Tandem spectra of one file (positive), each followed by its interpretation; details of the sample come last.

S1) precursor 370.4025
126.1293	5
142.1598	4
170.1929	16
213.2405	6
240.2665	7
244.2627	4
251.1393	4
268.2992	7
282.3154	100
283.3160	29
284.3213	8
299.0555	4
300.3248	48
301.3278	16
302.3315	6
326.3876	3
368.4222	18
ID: Tentative composition C24H52NO+. A better scan would help confirm this. It comes off at 11.3 min.

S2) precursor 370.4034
100.1119	4
114.1283	5	C7H16N+
128.1481	2
142.1669	3
170.1869	2
184.2007	3
212.2302	2
226.2523	7
239.1403	2
240.2756	4
254.2813	5
256.3077	3
282.3152	100	C19H40N+ loss of C5H12O
283.3185	20
284.3330	12
285.3378	2
300.3260	69	C19H42NO+ loss of C5H10
301.3281	14
326.3699	2
327.3885	2
368.4294	6
370.4030	15	precursor
ID: Tentative composition C24H52NO+. A better scan would help confirm this. (p = 0.76). It comes off at 11.3 min.

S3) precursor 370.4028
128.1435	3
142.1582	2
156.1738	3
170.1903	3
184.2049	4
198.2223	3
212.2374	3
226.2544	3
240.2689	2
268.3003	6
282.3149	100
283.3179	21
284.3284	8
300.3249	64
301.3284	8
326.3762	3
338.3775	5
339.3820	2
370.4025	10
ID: Tentative composition C24H52NO+. A better scan would help confirm this. It comes off at 11.4 min.

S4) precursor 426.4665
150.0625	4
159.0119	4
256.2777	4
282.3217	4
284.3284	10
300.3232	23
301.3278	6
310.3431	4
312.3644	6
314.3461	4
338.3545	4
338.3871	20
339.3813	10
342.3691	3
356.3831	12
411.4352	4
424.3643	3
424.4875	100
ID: The ion is C28H60NO+. A better scan would help confirm this. Much of the strong signal is not assigned to this ion. It comes off at 11.4 min.

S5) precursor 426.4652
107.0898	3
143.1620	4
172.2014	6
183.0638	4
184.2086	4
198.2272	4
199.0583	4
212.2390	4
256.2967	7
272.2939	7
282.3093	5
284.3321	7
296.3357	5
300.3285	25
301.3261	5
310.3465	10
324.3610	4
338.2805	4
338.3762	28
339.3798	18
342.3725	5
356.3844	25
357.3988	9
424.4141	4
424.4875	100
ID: Tentative composition C28H60NO+. A better scan would help confirm this. Much of the strong signal is not assigned to this ion. It comes off at 11.4 min.

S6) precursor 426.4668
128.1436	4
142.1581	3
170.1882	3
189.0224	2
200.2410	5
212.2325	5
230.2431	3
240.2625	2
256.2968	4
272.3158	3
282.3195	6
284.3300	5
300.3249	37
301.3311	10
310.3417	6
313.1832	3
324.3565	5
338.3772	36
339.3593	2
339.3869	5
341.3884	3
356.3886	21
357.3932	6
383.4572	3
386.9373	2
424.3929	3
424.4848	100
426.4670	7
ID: Tentative composition C28H60NO+. A better scan would help confirm this. It comes off at 11.4 min.

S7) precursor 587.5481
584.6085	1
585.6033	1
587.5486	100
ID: The ion is C36H72N2NaO2+. Another ion of the same compound would help confirm this. It comes off at 11.4 min.

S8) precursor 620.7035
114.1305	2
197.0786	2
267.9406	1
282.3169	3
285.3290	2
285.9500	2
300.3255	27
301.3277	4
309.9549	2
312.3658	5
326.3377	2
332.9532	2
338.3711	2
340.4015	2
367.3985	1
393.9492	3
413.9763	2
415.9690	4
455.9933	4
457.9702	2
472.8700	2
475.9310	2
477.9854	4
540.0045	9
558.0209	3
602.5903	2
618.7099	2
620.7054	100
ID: Likely inorganic or metal-containing ion. A better scan would help confirm this. (p = 0.77). It comes off at 11.4 min.

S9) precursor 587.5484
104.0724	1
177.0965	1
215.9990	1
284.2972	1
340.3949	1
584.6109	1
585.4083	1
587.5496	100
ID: The ion is C36H72N2NaO2+. Another ion of the same compound would help confirm this. It comes off at 11.4 min.

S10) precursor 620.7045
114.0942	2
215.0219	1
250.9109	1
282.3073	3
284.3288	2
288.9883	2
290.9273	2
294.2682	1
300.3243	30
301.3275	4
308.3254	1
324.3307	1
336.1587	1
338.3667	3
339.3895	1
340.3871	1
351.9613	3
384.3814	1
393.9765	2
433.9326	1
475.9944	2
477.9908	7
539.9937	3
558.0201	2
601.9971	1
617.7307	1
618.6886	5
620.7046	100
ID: Likely inorganic or metal-containing ion. A better scan would help confirm this. (p = 0.78). It comes off at 11.5 min.

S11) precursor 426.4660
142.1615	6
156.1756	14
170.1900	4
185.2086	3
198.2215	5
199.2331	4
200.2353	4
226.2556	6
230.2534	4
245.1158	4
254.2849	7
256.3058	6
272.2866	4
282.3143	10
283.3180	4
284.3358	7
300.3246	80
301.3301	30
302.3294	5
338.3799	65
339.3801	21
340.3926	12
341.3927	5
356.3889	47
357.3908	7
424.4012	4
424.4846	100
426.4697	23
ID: Tentative composition C28H60NO+. A better scan would help confirm this. It comes off at 11.5 min.

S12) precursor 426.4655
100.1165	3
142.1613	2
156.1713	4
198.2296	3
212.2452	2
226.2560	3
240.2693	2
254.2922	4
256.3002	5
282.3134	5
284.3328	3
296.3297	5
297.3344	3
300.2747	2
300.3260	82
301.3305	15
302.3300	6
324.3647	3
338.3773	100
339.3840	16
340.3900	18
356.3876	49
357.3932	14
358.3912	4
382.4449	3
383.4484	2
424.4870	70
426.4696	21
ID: Tentative composition C28H60NO+. A better scan would help confirm this. It comes off at 11.5 min.

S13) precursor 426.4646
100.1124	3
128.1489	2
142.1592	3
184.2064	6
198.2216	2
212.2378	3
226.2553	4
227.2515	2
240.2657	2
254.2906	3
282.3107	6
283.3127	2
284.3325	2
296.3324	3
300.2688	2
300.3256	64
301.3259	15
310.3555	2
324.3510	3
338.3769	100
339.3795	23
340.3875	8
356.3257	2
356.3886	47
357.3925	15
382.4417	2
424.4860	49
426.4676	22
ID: Tentative composition C28H60NO+. A better scan would help confirm this. It comes off at 11.5 min.

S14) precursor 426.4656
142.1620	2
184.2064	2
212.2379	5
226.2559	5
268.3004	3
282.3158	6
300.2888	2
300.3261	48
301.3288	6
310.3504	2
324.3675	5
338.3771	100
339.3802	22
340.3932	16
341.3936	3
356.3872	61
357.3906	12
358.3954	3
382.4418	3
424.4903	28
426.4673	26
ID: Tentative composition C28H60NO+. A better scan would help confirm this. It comes off at 11.6 min.

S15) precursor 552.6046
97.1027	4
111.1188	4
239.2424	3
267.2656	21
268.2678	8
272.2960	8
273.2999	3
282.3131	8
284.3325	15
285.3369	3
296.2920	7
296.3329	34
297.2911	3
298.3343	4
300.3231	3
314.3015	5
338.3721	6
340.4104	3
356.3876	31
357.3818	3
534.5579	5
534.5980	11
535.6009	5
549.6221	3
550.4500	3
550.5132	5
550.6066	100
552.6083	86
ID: The ion is C37H78NO+. A better scan would help confirm this. It comes off at 11.6 min.

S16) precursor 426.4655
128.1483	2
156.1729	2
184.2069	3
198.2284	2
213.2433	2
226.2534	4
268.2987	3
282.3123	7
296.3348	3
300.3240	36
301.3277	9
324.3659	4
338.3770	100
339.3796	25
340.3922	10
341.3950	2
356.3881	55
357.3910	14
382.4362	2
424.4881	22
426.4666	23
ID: Tentative composition C28H60NO+. A better scan would help confirm this. It comes off at 11.6 min.

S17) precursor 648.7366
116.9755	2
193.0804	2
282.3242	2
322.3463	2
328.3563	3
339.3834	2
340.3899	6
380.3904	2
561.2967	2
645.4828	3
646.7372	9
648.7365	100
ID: Tentative composition C45H94N+. It comes off at 11.6 min.

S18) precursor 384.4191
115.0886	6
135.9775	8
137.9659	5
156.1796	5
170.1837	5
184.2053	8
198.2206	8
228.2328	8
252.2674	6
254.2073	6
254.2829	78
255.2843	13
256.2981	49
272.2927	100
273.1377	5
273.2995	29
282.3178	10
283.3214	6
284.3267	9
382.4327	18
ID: The ion is C25H54NO+. A better scan would help confirm this. It comes off at 11.7 min.

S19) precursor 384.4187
128.1451	4
156.1772	10
170.1897	5	C11H24N+
175.1479	4
188.1996	7
254.2810	53
255.2854	17
256.3011	25	C17H38N+
272.2584	4
272.2949	100	C17H38NO+
273.2945	10
282.2646	4
282.3189	17
300.3258	7	C19H42NO+ loss of C6H12
301.3238	4
382.4413	6
ID: The ion is C25H54NO+. A better scan would help confirm this. (p = 0.94). It comes off at 11.7 min.

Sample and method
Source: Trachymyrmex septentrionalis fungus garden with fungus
Mass spectrometer: maXis
Sample metadata: strain: JKS1884; material: fungus garden; method: C18 reverse phase, ESI positive, maXis Q-TOF; extract: dichloromethane-methanol 2:1
Dataset: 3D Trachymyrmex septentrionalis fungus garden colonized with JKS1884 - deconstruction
